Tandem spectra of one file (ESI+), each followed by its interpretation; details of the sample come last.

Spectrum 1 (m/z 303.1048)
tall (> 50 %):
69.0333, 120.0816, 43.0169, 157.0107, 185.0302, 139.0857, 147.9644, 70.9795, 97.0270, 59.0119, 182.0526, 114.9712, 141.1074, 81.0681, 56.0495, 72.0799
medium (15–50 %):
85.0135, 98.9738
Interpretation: By mass alone: 72.0799 C4H10N+, 59.0119 C2H3O2+, 56.0495 C3H6N+, 43.0169 C2H3O+. Elutes at 39 s.

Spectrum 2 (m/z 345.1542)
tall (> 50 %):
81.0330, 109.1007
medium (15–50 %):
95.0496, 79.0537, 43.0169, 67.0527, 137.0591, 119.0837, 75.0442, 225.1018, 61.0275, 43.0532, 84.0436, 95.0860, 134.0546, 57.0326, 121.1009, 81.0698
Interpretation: By mass alone: 121.1009 C9H13+, 109.1007 C8H13+, 95.0860 C7H11+, 95.0496 C6H7O+, 81.0698 C6H9+, 79.0537 C6H7+, 75.0442 C3H7O2+, 61.0275 C2H5O2+, 57.0326 C3H5O+, 43.0532 C3H7+, 43.0169 C2H3O+. Elutes at 83 s.

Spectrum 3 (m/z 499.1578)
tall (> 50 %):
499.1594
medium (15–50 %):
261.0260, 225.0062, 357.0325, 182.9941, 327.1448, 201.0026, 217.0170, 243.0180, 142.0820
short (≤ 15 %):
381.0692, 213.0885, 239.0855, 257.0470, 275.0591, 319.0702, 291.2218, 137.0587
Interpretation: Best ion formula, uncertain: C21H32KO11+. This ion alone may not settle the call. Elutes at 39 s.

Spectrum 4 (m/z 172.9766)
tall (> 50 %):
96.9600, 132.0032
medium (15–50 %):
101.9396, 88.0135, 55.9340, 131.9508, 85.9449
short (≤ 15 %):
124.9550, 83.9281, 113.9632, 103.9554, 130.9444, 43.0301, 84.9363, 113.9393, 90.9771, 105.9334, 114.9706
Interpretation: Reads as inorganic or metal-containing ion. Elutes at 23 s.

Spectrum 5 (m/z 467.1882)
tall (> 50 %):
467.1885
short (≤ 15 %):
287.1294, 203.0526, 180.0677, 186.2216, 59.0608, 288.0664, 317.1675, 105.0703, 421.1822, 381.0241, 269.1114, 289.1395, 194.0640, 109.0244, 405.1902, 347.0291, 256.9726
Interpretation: Best ion formula, uncertain: C21H32NaO10+. A better scan would help confirm this. Elutes at 65 s.

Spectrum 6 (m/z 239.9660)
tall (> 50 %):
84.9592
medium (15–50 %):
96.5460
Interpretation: Reads as inorganic or metal-containing ion. A better scan would help confirm this. Elutes at 26 s.

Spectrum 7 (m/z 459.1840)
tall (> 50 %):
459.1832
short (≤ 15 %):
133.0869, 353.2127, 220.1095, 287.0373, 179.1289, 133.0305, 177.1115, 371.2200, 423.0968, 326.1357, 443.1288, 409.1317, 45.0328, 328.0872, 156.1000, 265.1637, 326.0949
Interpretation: Ion formula C19H32NaO11+; adduct and structure open. A better scan would help confirm this. Elutes at 81 s.

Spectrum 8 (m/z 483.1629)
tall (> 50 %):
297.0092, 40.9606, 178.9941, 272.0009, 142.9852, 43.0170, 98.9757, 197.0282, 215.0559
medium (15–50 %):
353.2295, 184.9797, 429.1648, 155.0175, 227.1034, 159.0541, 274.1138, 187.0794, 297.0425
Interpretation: Ion formula C21H32KO10+; adduct and structure open. This ion alone may not settle the call. Some main peaks are unassigned, so the spectrum may be mixed. Elutes at 49 s.

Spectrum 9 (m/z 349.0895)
tall (> 50 %):
85.0280 [C4H5O2+], 40.9608, 118.0850, 152.0715, 57.0693 [C4H9+], 45.0325 [C2H5O+], 133.0627 [C7H10NaO+], 69.0329 [C4H5O+], 72.0444, 94.0760, 43.0170 [C2H3O+], 56.0488
medium (15–50 %):
96.0440, 79.0022 [CH3O4+], 131.0865, 55.0528, 173.0313, 125.1078
Interpretation: Likely formula C15H18O8 ([M+Na]+, ion C15H18NaO8+). A better scan would help confirm this. Elutes at 77 s.
Possible structures for C15H18O8 [M+Na]+ (probability): O=C(O)C=Cc1ccc(OC2OC(CO)C(O)C(O)C2O)cc1: 12%; O=C(C=C(O)c1ccccc1)OC1OC(CO)C(O)C(O)C1O: 6%; O=CC=Cc1ccc(O)c(OC2OC(CO)C(O)C(O)C2O)c1: 3%; none of these: 79%

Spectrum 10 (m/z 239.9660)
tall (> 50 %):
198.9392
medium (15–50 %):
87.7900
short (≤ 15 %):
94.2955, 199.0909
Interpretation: Reads as inorganic or metal-containing ion. A better scan would help confirm this. Elutes at 26 s.

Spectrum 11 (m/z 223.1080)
tall (> 50 %):
223.1079 [C11H15N2O3+ precursor]
medium (15–50 %):
205.0974 [C11H13N2O2+ (H2O lost)], 162.0901 [C10H12NO+ (CH3NO2 lost)], 87.0444 [C4H7O2+]
short (≤ 15 %):
152.0193, 134.0963 [C9H12N+ (C2H3NO3 lost)], 137.0700 [C7H9N2O+ (C4H6O2 lost)], 92.0493 [C6H6N+], 85.0133, 61.0398, 205.0709, 124.0845, 191.0805 [C10H11N2O2+ (CH4O lost)], 179.0350, 177.0996, 105.0706 [C8H9+], 142.0754, 207.1234
Interpretation: Likely formula C11H14N2O3 ([M+H]+, ion C11H15N2O3+). Elutes at 45 s.
Possible structures for C11H14N2O3 [M+H]+ (probability): 4-(N-carbamoylanilino)butanoic acid, NC(=O)N(CCCC(=O)O)c1ccccc1: 28%; 4-[(6-methylpyridine-2-carbonyl)amino]butanoic acid, Cc1cccc(C(=O)NCCCC(=O)O)n1: 5%; none of these: 67%

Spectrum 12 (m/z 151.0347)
tall (> 50 %):
110.0084 [CH4NO5+ (C2H3N lost)]
medium (15–50 %):
68.9819, 66.0188
Interpretation: Best ion formula, uncertain: C3H7N2O5+. This ion alone may not settle the call. Elutes at 25 s.

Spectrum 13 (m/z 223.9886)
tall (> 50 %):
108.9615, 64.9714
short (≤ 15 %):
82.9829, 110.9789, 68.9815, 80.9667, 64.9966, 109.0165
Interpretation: Reads as inorganic or metal-containing ion. Elutes at 25 s.

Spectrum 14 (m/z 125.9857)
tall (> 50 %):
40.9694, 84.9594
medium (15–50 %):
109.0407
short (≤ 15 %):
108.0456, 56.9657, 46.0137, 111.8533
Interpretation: Reads as inorganic or metal-containing ion. Elutes at 76 s.

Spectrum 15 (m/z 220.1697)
tall (> 50 %):
118.0650 [C8H8N+]
medium (15–50 %):
132.0809 [C9H10N+ (C5H12O lost)], 146.0965 [C10H12N+ (C4H10O lost)], 45.0331 [C2H5O+]
short (≤ 15 %):
162.0913 [C10H12NO+ (C4H10 lost)], 130.0652, 176.1073 [C11H14NO+ (C3H8 lost)], 117.0574, 91.0541 [C7H7+], 144.0806, 176.1429 [C12H18N+ (C2H4O lost)], 131.0729, 190.1221, 160.1114
Interpretation: Likely formula C14H21NO ([M+H]+, ion C14H22NO+). Elutes at 82 s.

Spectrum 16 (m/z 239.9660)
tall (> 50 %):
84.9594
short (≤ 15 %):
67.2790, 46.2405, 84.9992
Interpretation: Reads as inorganic or metal-containing ion. A better scan would help confirm this. Elutes at 26 s.

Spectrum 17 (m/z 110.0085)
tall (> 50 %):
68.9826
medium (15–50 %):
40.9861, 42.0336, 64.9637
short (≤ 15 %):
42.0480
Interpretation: Best ion formula, uncertain: CH4NO5+. A better scan would help confirm this. Some main peaks are unassigned, so the spectrum may be mixed. Elutes at 24 s.

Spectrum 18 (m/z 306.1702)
tall (> 50 %):
118.0652 [C8H8N+], 176.1440 [C12H18N+], 85.0282 [C4H5O2+]
medium (15–50 %):
146.0960 [C10H12N+], 57.0337 [C3H5O+], 132.0805 [C9H10N+], 162.0912 [C10H12NO+], 202.1596 [C14H20N+]
short (≤ 15 %):
43.0172 [C2H3O+], 160.1102, 71.0130 [C3H3O2+], 147.1044, 130.0649 [C9H8N+], 86.0312, 230.1520 [C15H20NO+ (C2H4O3 lost)], 131.0824, 58.0356, 91.0549 [C7H7+]
Interpretation: Best ion formula, uncertain: C17H24NO4+. Elutes at 88 s.

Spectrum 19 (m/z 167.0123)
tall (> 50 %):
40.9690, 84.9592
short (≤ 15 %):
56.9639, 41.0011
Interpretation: Reads as inorganic or metal-containing ion. Elutes at 18 s.

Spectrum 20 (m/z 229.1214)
tall (> 50 %):
153.0686 [C12H9+ (C3H8O2 lost)]
medium (15–50 %):
141.0697 [C11H9+ (C4H8O2 lost)], 151.0542 [C12H7+ (C3H10O2 lost)], 128.0575, 168.0929 [C13H12+•], 154.0723, 142.0768 [C11H10+•]
short (≤ 15 %):
152.0621 [C12H8+•], 149.0394, 91.0524, 43.0535 [C3H7+], 72.9362, 78.0449, 127.0540 [C10H7+], 155.0845 [C12H11+ (C3H6O2 lost)], 167.0830, 77.0374 [C6H5+], 165.0709
Interpretation: Likely formula C15H16O2 ([M+H]+, ion C15H17O2+). Elutes at 59 s.

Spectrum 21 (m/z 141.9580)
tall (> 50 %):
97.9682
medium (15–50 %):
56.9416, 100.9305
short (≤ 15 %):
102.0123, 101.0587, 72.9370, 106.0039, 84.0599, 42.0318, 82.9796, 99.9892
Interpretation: Reads as inorganic or metal-containing ion. Elutes at 5 s.

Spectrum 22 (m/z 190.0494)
tall (> 50 %):
144.0441 [C9H6NO+ (CH2O2 lost)], 190.0500 [C10H8NO3+ precursor]
medium (15–50 %):
172.0387 [C10H6NO2+ (H2O lost)]
short (≤ 15 %):
116.0475, 144.0898
Interpretation: [M+H]+ of C10H7NO3, probably Kynurenic acid, O=C(O)c1cc(=O)c2ccccc2[nH]1. Elutes at 60 s.
Possible structures for C10H7NO3 [M+H]+ (probability): Kynurenic acid, O=C(O)c1cc(=O)c2ccccc2[nH]1: 78%; 8-hydroxy-2-quinolinecarboxylic acid, O=C(O)c1ccc2cccc(O)c2n1: 4%; none of these: 18%

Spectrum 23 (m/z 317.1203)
tall (> 50 %):
82.9974 [H3O5+], 86.9520, 53.0391 [C4H5+], 126.9465, 132.0908, 41.0367
medium (15–50 %):
43.0536 [C3H7+], 69.0000, 61.0272 [C2H5O2+], 69.0338 [C4H5O+], 191.0807, 101.0081, 142.0649, 112.9892, 115.0543 [C9H7+], 45.0320, 229.0908 [C7H17O8+ (C5H5Na lost)], 239.0832
Interpretation: Best ion formula, uncertain: C12H22NaO8+. A better scan would help confirm this. Elutes at 58 s.

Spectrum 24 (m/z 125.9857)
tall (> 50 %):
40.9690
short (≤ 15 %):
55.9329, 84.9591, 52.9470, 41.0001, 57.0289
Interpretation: Reads as inorganic or metal-containing ion. Elutes at 21 s.

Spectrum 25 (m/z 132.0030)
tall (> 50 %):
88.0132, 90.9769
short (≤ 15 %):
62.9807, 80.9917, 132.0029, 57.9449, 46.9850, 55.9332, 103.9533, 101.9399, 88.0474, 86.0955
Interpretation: Likely salt cluster ion: C3H4NO2Na2+. A better scan would help confirm this. Elutes at 13 s.

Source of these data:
Source: Thapsia garganica
Preparation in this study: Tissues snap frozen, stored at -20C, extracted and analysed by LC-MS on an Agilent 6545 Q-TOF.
Title: Thapsia Chemical Defense
Keywords: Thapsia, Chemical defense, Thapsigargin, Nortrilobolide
